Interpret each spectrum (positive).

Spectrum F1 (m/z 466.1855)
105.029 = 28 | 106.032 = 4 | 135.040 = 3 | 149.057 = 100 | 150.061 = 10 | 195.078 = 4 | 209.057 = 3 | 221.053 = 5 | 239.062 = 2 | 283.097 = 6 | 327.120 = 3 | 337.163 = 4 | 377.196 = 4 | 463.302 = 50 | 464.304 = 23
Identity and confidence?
Ion formula probably C26H28NO7+. Some main peaks are unassigned, so the spectrum may be mixed. RT 7.3 min.

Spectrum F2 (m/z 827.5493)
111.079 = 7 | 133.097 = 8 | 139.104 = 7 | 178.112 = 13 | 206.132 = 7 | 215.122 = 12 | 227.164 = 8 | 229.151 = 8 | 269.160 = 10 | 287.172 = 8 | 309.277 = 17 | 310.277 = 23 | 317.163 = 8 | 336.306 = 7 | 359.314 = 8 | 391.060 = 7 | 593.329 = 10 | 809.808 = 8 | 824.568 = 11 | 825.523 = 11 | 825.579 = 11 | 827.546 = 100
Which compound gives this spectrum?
Ion formula probably C42H81N2NaO10P+. Another ion of the same compound would help confirm this. Estimated probability 0.53. RT 9.3 min.
Annotated peaks: m/z 133.097 C5H13N2O2+; m/z 229.151 C9H22N2NaO3+; m/z 269.160 C11H25O7+; m/z 309.277 C20H37O2+; m/z 359.314 C21H43O4+; m/z 827.546 precursor

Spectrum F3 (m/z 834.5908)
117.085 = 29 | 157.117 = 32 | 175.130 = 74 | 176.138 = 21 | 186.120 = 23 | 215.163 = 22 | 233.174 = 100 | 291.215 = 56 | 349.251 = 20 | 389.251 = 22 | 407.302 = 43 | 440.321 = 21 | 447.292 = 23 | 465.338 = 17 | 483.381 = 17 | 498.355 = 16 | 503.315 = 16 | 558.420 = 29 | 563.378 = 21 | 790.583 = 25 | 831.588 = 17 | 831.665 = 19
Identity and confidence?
Ion formula probably C44H84NO13+. RT 10.2 min.

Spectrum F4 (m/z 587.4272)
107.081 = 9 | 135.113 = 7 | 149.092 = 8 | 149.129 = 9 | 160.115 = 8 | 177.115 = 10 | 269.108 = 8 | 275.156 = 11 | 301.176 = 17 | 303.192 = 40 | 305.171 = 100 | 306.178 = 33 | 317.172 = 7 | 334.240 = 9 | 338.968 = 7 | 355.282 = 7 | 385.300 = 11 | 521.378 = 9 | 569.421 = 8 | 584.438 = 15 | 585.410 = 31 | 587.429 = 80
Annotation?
Ion formula probably C34H60NaO6+. Estimated probability 0.63. RT 10.9 min.
Annotated peaks: m/z 301.176 C17H26NaO3+; m/z 303.192 C17H28NaO3+; m/z 305.171 C16H26NaO4+; m/z 317.172 C17H26NaO4+; m/z 521.378 C29H54NaO6+ (C5H6 lost); m/z 587.429 precursor

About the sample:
Source: Homo sapiens
MS platform: maXis
Study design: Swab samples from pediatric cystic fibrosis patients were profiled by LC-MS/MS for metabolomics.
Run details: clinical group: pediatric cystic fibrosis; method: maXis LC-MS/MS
Study: Pediatric CF samples
Tags: Cystic fibrosis, pediatric
